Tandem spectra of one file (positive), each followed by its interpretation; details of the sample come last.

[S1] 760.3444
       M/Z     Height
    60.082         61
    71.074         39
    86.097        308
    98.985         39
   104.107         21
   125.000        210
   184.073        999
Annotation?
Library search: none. No confident formula. By mass alone: 86.097 C5H12N+, 60.082 C3H10N+. The spectrum may be mixed. RT 8.8 min. Energy setting: 40.

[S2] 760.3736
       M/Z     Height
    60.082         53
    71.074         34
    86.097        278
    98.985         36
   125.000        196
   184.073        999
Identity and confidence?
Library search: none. No confident formula. By mass alone: 86.097 C5H12N+, 60.082 C3H10N+. RT 8.8 min. Energy setting: 40.

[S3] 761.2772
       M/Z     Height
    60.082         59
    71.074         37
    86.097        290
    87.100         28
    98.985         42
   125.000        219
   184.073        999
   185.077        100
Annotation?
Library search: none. No confident formula. By mass alone: 86.097 C5H12N+, 60.082 C3H10N+. The spectrum may be mixed. RT 8.8 min. Energy setting: 40.

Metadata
Species: Mus musculus
MS platform: Thermo Q Exactive Plus Orbitrap
Treatment: transverse aortic constriction
Time: 2 weeks post-surgery
Genotype: Fgf21 floxed control (wild type)
Method: positive ion mode, reversed phase C18
Material: heart
Run details: surgery: TAC
Data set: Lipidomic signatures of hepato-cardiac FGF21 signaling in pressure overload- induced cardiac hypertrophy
